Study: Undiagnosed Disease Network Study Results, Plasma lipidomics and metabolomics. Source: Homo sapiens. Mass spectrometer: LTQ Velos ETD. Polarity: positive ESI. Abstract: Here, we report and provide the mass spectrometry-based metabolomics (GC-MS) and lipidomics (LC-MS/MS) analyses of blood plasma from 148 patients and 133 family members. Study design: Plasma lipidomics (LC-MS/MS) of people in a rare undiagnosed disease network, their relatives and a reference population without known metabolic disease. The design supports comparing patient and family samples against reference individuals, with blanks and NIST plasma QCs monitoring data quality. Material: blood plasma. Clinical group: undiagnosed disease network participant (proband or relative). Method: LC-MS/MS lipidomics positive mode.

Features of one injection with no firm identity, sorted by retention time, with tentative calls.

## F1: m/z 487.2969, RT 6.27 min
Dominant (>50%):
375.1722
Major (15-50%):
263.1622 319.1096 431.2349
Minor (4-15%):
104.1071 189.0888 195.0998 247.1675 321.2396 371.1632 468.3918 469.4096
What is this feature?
Tentatively CC(C)(C)c1cc2c(c(C(C)(C)C)c1)OP(=O)(O)Oc1c(cc(C(C)(C)C)cc1C(C)(C)C)C2 (C29H43O4P, [M+H]+). This scan alone may not settle the call. Estimated probability 0.60.
Assigned peaks: 319.1096 C17H20O4P+ | 375.1722 C21H28O4P+ | 431.2349 C25H36O4P+
Ranked candidates for C29H43O4P [M+H]+: 0.60 CC(C)(C)c1cc2c(c(C(C)(C)C)c1)OP(=O)(O)Oc1c(cc(C(C)(C)C)cc1C(C)(C)C)C2 | 0.40 other

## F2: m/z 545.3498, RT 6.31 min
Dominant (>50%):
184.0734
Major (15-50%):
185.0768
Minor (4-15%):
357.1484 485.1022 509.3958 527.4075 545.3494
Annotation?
Ion formula probably C31H50N2O4P+. Another ion of the same compound would help confirm this. Estimated probability 0.55.
Assigned peaks: 184.0734 C5H15NO4P+ | 545.3494 C31H50N2O4P+ precursor

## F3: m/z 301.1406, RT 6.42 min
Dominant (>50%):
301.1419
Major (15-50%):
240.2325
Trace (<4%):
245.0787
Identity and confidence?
Composition C16H22NaO4+; not identified further. Another ion of the same compound would help confirm this.

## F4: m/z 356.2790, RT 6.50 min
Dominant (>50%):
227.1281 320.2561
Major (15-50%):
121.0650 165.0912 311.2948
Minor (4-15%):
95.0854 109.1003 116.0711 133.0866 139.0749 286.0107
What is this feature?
Tentatively CC(C)(C)CC(C)(C)c1ccc(OCCOCCOCCO)cc1 (C20H34O4, [M+NH4]+). Estimated probability 0.67.
Assigned peaks: 95.0854 C7H11+ | 109.1003 C8H13+ | 121.0650 C8H9O+ | 139.0749 C8H11O2+ | 165.0912 C10H13O2+ | 227.1281 C12H19O4+
Ranked candidates for C20H34O4 [M+NH4]+: 0.67 CC(C)(C)CC(C)(C)c1ccc(OCCOCCOCCO)cc1 | 0.03 CCCCCC(C)(C)c1ccc(OCCOCCOCCO)cc1 | 0.30 other

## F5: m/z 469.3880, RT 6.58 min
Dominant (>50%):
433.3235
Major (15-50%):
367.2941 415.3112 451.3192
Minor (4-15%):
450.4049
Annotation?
Ion formula probably C28H53O5+. This scan alone may not settle the call. Some main peaks are unassigned, so the spectrum may be mixed.

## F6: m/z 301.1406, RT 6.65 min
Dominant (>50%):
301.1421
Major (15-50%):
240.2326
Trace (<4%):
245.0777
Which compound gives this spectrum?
Ion formula probably C16H22NaO4+.

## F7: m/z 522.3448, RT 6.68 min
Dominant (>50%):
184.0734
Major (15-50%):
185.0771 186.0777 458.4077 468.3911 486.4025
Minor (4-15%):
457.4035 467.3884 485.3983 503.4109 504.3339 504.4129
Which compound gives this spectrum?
Ion formula probably C26H51NO7P+. The selected precursor is its M+2 isotope peak.

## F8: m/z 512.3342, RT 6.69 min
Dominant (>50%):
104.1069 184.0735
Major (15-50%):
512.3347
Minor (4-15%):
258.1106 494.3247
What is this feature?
Tentatively the lipid LPC 16:0;O (C24H50NO8P, [M+H]+). Estimated probability 0.99.
Assigned peaks: 104.1069 C5H14NO+ | 184.0735 C5H15NO4P+ | 258.1106 C8H21NO6P+ | 494.3247 C24H49NO7P+ | 512.3347 C24H51NO8P+ precursor
